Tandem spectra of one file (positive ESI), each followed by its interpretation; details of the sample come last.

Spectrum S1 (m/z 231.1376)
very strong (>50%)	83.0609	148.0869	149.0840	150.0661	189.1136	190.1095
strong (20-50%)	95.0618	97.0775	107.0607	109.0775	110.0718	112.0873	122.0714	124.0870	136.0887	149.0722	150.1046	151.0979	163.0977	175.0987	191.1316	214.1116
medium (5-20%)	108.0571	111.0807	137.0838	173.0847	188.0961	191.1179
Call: Neutral losses: NH3 to 214.1116. By mass alone: 124.0870 C6H10N3+, 112.0873 C5H10N3+, 111.0807 C7H11O+, 83.0609 C4H7N2+. RT = 425 s

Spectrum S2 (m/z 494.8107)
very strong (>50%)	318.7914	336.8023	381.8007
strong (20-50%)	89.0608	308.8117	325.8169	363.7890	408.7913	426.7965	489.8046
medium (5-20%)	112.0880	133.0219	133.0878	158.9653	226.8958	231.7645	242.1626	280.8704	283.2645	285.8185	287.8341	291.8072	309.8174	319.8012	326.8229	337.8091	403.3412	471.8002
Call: Likely inorganic or metal-containing ion. RT = 427 s

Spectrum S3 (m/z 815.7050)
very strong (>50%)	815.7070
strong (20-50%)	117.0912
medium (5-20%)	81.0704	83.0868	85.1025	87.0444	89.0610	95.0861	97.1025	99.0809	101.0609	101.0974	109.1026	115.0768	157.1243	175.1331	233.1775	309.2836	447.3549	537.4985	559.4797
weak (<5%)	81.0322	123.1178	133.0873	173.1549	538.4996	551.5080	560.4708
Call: Composition C50H96NaO6+; not identified further. Another ion of the same compound would help confirm this. RT = 442 s

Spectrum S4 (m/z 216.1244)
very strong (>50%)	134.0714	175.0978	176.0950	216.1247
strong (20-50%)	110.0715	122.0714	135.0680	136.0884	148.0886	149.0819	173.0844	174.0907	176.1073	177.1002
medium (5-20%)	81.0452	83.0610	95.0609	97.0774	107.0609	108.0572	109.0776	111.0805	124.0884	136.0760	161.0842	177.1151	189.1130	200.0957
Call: Best ion formula, uncertain: C11H14N5+. The call may need more than this one scan. RT = 420 s

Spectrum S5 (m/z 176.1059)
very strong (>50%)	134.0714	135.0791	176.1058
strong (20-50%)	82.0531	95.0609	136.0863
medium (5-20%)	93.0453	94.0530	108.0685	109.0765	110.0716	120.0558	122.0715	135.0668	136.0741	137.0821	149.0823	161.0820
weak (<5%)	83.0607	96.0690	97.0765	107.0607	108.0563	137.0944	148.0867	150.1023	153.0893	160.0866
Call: By mass alone: 135.0668 C6H7N4+, 134.0714 C7H8N3+, 122.0715 C6H8N3+, 120.0558 C6H6N3+, 110.0716 C5H8N3+, 109.0765 C6H9N2+. RT = 444 s

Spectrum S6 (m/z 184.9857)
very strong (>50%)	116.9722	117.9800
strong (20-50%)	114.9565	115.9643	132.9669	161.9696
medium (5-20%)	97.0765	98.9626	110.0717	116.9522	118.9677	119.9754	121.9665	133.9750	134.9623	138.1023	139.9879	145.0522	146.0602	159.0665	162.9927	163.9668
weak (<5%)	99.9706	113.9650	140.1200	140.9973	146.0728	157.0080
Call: Likely inorganic or metal-containing ion. RT = 417 s

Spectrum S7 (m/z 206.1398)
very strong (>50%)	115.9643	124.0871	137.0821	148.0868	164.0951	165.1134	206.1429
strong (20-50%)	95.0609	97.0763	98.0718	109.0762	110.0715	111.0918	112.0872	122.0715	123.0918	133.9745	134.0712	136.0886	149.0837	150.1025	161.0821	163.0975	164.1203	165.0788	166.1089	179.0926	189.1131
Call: Neutral losses: NH3 to 189.1131, C2H7N to 161.0821. By mass alone: 150.1025 C8H12N3+, 148.0868 C8H10N3+, 134.0712 C7H8N3+, 124.0871 C6H10N3+, 123.0918 C7H11N2+, 122.0715 C6H8N3+, 112.0872 C5H10N3+, 111.0918 C6H11N2+, 110.0715 C5H8N3+, 109.0762 C6H9N2+, 97.0763 C5H9N2+, 95.0609 C5H7N2+. Commonly read as 110.0715 (histidine immonium), though other structures fit. RT = 435 s

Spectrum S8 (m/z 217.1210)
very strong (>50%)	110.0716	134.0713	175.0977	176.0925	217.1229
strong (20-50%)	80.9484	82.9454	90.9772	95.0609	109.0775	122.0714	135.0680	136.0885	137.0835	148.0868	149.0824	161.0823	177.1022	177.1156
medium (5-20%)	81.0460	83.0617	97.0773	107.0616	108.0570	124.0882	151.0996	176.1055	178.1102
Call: By mass alone: 149.0824 C7H9N4+, 148.0868 C8H10N3+, 134.0713 C7H8N3+, 122.0714 C6H8N3+, 110.0716 C5H8N3+, 95.0609 C5H7N2+. Commonly read as 110.0716 (histidine immonium), though other structures fit. RT = 432 s

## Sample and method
Source given for the study: environmental samples
Instrument: Q Exactive
Preparation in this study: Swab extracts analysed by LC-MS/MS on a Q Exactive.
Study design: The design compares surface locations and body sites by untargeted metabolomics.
Material: car surface swab
Dataset: MS Human habitat Group 3
